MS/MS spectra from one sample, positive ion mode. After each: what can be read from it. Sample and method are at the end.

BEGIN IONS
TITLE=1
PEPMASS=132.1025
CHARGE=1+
58.0652 999 C3H8N+
77.0370 140
59.0723 117
78.0500 100
56.0490 56 C3H6N+
63.0225 53 C5H3+
79.0181 20
END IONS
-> Likely formula C6H13NO2 ([M+H]+, ion C6H14NO2+). Confidence 0.86. Retention 200 s.

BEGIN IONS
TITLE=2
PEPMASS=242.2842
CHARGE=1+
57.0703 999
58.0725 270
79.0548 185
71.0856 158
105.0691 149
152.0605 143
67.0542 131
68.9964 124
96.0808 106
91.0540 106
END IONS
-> The ion is C16H36N+. Retention 200 s.

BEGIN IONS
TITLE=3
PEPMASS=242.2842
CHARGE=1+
57.0695 999 C4H9+
58.0457 110
58.0722 102
71.0483 85
55.0527 71 C4H7+
105.0540 37
101.0219 30
END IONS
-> The ion is C16H36N+. Likely class: Organonitrogen compounds. This scan alone may not settle the call. Confidence 0.98. Retention 204 s.

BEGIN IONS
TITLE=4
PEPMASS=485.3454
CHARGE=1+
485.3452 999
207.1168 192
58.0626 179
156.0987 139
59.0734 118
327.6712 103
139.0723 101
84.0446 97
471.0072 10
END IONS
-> The ion is C25H50NaO7+. This ion alone may not settle the call. Retention 208 s.

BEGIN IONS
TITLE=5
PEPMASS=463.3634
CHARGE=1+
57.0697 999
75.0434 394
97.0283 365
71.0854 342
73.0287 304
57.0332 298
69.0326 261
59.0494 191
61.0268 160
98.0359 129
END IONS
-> Tentative formulas, best first: C26H47N4O3+ (score 0.17, explains 90%). Fragments with one fitting formula: 75.0434 C3H7O2+, 73.0287 C3H5O2+, 71.0854 C5H11+, 61.0268 C2H5O2+, 59.0494 C3H7O+, 57.0697 C4H9+, 57.0332 C3H5O+. Retention 208 s.

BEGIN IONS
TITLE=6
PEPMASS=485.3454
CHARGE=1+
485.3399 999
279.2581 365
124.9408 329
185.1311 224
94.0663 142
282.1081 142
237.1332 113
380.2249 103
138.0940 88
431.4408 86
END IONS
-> The ion is C25H50NaO7+. This ion alone may not settle the call. Retention 209 s.

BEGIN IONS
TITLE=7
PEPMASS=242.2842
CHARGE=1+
57.0688 999 C4H9+
58.0671 403
55.0542 395 C4H7+
59.0722 253
160.1054 218
113.0345 123
71.0872 112
93.0732 110
67.0559 97
101.1051 88
END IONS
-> The ion is C16H36N+. Likely class: Organonitrogen compounds. This scan alone may not settle the call. Confidence 0.98. Retention 210 s.

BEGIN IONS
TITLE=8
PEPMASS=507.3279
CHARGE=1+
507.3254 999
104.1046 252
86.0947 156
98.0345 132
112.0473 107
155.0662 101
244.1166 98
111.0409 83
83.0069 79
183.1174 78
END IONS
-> Unknown. Retention 210 s.

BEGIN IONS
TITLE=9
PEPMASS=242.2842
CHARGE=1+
57.0711 999 C4H9+
144.0815 355
58.0726 330
71.0851 226 C5H11+
79.0556 181
91.0578 168
56.8930 112
171.0693 41
END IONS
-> The ion is C16H36N+. Likely class: Organonitrogen compounds. This scan alone may not settle the call. Confidence 0.98. Retention 210 s.

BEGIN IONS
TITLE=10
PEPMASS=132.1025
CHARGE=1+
58.0644 999 C3H8N+
60.0779 115
55.9338 103
59.0700 99
92.0555 90
91.0508 80
79.0542 57 C6H7+
51.0219 52 C4H3+
77.0365 47
88.0309 46
END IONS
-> The ion is C6H14NO2+. This scan alone may not settle the call. Confidence 0.97. Retention 212 s.
Possible structures (probability): Alanine betaine, CC(C(=O)[O-])[N+](C)(C)C as [M+H]+ (30%); (2-methoxy-2-oxoethyl)-trimethylazanium, COC(=O)C[N+](C)(C)C as [M]+ (6%); Beta-alanine betaine, C[N+](C)(C)CCC(=O)[O-] as [M+H]+ (4%); (3-hydroxy-2-oxopropyl)-trimethylazanium, C[N+](C)(C)CC(=O)CO as [M]+ (3%); not listed (57%)

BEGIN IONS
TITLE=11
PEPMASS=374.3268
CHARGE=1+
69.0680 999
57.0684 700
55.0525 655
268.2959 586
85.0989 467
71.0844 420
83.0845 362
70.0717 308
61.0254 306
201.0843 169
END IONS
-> Fragments with one fitting formula: 83.0845 C6H11+, 71.0844 C5H11+, 57.0684 C4H9+. Retention 213 s.

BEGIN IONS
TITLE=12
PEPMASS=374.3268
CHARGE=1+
57.0694 999 C4H9+
69.0685 570 C5H9+
55.0535 523 C4H7+
83.0844 218 C6H11+
71.0853 100 C5H11+
70.0685 85
67.0512 71
112.1156 67
276.1684 66
61.0281 62 C2H5O2+
END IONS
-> Best ion formula, uncertain: C21H44NO4+. Confidence 0.58. Retention 214 s.

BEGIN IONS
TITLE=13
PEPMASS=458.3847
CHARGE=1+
55.0542 999 C4H7+
58.0654 785 C3H8N+
69.0700 693 C5H9+
83.0856 470 C6H11+
57.0700 398 C4H9+
458.3848 390 precursor
59.0716 356
57.0335 328 C3H5O+
97.1009 252 C7H13+
60.0795 204 C3H10N+
END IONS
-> A weak lead: CAR 19:0;O, C26H51NO5, [M+H]+. Confidence 0.56. Retention 215 s.

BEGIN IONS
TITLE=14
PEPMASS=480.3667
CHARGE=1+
393.2973 999
394.2999 470
104.1076 290 C5H14NO+
159.0819 93
406.3294 62
86.0974 61 C5H12N+
344.2586 53
391.6532 53
422.3763 50
378.3047 47
END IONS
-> A weak lead: CAR 19:0;O, C26H51NO5, [M+Na]+. This ion alone may not settle the call. Confidence 0.54. Retention 215 s.

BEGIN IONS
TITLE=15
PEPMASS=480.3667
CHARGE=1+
104.1080 999 C5H14NO+
393.3008 786 C24H41O4+
394.2970 357
396.3170 151
377.2953 128
57.0708 123 C4H9+
158.0927 102
184.0781 97
292.0675 84
232.2288 79 C13H30NO2+
END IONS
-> Best ion formula, uncertain: C26H51NNaO5+. This ion alone may not settle the call. Confidence 0.87. Retention 218 s.

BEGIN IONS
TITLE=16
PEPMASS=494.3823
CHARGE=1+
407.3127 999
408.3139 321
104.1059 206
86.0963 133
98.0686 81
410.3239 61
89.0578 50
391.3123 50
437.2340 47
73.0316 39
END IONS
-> Fragments with one fitting formula: 104.1059 C5H14NO+, 86.0963 C5H12N+. Possible markers: 104.1059 (choline). Retention 245 s.

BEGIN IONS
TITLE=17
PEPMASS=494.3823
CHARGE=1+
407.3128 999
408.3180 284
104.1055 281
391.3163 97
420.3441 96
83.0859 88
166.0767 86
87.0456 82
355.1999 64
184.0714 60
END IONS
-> Fragments with one fitting formula: 104.1055 C5H14NO+, 83.0859 C6H11+. Possible markers: 104.1055 (choline). Retention 247 s.

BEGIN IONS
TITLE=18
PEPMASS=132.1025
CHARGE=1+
58.0641 999 C3H8N+
59.0681 143
60.0788 106
117.0606 67
92.0583 47
65.0399 32
78.0424 32
END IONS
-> The ion is C6H14NO2+. This scan alone may not settle the call. Confidence 0.96. Retention 250 s.
Possible structures (probability): Alanine betaine, CC(C(=O)[O-])[N+](C)(C)C as [M+H]+ (26%); (2-methoxy-2-oxoethyl)-trimethylazanium, COC(=O)C[N+](C)(C)C as [M]+ (5%); Beta-alanine betaine, C[N+](C)(C)CCC(=O)[O-] as [M+H]+ (4%); (3-hydroxy-2-oxopropyl)-trimethylazanium, C[N+](C)(C)CC(=O)CO as [M]+ (3%); not listed (62%)

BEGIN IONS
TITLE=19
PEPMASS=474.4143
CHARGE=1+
58.0663 999 C3H8N+
57.0709 967 C4H9+
60.0817 746 C3H10N+
474.4135 551 precursor
59.0737 412
71.0870 381
75.0448 335 C3H7O2+
57.0338 329 C3H5O+
85.1008 245 C6H13+
55.0545 169 C4H7+
END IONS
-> Best ion formula, uncertain: C27H56NO5+. Confidence 0.63. Retention 258 s.

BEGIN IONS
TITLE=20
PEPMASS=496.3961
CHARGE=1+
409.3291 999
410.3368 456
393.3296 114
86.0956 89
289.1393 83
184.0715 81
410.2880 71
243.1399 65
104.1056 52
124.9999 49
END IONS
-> Fragments with one fitting formula: 104.1056 C5H14NO+, 86.0956 C5H12N+. Retention 260 s.

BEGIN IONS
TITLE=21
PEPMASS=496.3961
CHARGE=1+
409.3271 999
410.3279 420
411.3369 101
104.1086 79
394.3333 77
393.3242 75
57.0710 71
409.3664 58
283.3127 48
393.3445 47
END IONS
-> Tentative formulas, best first: C29H54NO5+ (score 0.53, explains 62%). Under C29H54NO5+: fragment formulas: 409.3664 C26H49O3+, 409.3271 C25H45O4+, 394.3333 C24H44NO3+, 57.0710 C4H9+. Retention 263 s.

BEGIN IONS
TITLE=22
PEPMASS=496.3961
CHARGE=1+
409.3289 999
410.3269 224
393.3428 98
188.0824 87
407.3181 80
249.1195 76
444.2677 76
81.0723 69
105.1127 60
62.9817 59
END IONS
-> Fragments with one fitting formula: 105.1127 C3H13N4+. Retention 265 s.

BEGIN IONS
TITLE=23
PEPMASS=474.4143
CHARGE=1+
57.0683 999 C4H9+
71.0844 926 C5H11+
474.4114 902 precursor
59.0723 817
58.0648 748 C3H8N+
60.0807 700 C3H10N+
85.1012 442 C6H13+
75.0432 336 C3H7O2+
57.0317 255
131.0699 223 C6H11O3+
END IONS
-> Best ion formula, uncertain: C27H56NO5+. Confidence 0.63. Retention 265 s.

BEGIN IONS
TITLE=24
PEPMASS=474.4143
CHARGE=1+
58.0651 999 C3H8N+
57.0683 838 C4H9+
474.4121 704 precursor
60.0806 700 C3H10N+
71.0851 606 C5H11+
59.0719 521
75.0425 475 C3H7O2+
85.0998 464 C6H13+
144.1037 326
85.0255 257
END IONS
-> Best ion formula, uncertain: C27H56NO5+. Confidence 0.63. Retention 266 s.

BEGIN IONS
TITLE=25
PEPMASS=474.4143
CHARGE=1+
57.0694 999 C4H9+
58.0654 847 C3H8N+
474.4138 841 precursor
59.0735 784
60.0804 658 C3H10N+
85.1012 633 C6H13+
71.0846 505 C5H11+
75.0445 308 C3H7O2+
87.0442 205 C4H7O2+
144.1005 187 C7H14NO2+
END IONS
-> Best ion formula, uncertain: C27H56NO5+. Confidence 0.63. Retention 267 s.

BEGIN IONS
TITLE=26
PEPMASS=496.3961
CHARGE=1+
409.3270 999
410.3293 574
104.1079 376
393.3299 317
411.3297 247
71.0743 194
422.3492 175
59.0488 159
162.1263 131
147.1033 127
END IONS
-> Fragments with one fitting formula: 104.1079 C5H14NO+, 59.0488 C3H7O+. Possible markers: 104.1079 (choline). Retention 269 s.

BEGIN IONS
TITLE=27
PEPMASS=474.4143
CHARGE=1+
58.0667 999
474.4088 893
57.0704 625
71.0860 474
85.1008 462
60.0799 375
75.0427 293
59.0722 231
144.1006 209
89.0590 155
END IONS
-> Fragments with one fitting formula: 89.0590 C4H9O2+, 85.1008 C6H13+, 75.0427 C3H7O2+, 71.0860 C5H11+, 60.0799 C3H10N+, 57.0704 C4H9+. Possible markers: 89.0590 (polyethylene glycol unit). Retention 269 s.

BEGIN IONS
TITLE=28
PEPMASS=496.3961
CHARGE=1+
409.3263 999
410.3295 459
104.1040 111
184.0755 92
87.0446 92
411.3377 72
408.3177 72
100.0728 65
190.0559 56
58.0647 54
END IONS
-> Fragments with one fitting formula: 87.0446 C4H7O2+, 58.0647 C3H8N+. Retention 269 s.

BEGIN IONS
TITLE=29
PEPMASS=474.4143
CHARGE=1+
57.0699 999 C4H9+
58.0646 739 C3H8N+
474.4146 649 precursor
60.0815 578 C3H10N+
85.0995 415
71.0858 299 C5H11+
59.0712 265
87.0435 211 C4H7O2+
72.0883 165
75.0424 143
END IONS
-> Best ion formula, uncertain: C27H56NO5+. Confidence 0.63. Retention 270 s.

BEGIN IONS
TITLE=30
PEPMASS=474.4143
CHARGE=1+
58.0649 999 C3H8N+
57.0696 874 C4H9+
71.0850 705 C5H11+
59.0725 654
60.0805 642 C3H10N+
474.4164 637 precursor
57.0330 351 C3H5O+
85.1002 330 C6H13+
236.1464 211
159.0621 161
END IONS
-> Best ion formula, uncertain: C27H56NO5+. Confidence 0.63. Retention 273 s.

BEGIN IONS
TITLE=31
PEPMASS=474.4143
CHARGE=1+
57.0702 999 C4H9+
58.0659 853 C3H8N+
60.0823 775
474.4134 520 precursor
71.0867 442 C5H11+
59.0738 357
85.0275 231 C4H5O2+
75.0435 192 C3H7O2+
55.0542 142 C4H7+
57.0340 135 C3H5O+
END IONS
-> Best ion formula, uncertain: C27H56NO5+. Confidence 0.63. Retention 274 s.

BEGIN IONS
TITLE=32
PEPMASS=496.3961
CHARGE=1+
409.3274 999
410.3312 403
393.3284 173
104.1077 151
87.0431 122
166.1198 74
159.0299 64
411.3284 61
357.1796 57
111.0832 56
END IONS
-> Fragments with one fitting formula: 104.1077 C5H14NO+, 87.0431 C4H7O2+. Possible markers: 104.1077 (choline). Retention 274 s.

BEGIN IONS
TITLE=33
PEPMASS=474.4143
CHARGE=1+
58.0664 999 C3H8N+
57.0704 946 C4H9+
59.0727 932
474.4112 701 precursor
85.1020 419 C6H13+
60.0819 328 C3H10N+
71.0858 292 C5H11+
144.1005 276 C7H14NO2+
72.0894 214
162.1079 189
END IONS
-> Best ion formula, uncertain: C27H56NO5+. Confidence 0.63. Retention 276 s.

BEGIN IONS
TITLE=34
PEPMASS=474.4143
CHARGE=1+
57.0704 999 C4H9+
58.0651 958 C3H8N+
59.0731 899
60.0795 815 C3H10N+
474.4115 772 precursor
71.0852 542 C5H11+
75.0434 505 C3H7O2+
85.0271 415 C4H5O2+
73.0263 342
144.0984 322
END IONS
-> Best ion formula, uncertain: C27H56NO5+. Confidence 0.63. Retention 278 s.

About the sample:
Species named by the depositors: Marine sponges, algae and tunicates
Study design: The study prioritised one sponge extract containing a new alkaloid family.
Material: marine sponge n-BuOH extract
Extract: n-BuOH partition of EtOH extract
Method: UPLC-QTOF MS/MS, Agilent 6545
Project: Marine Specimens Lab
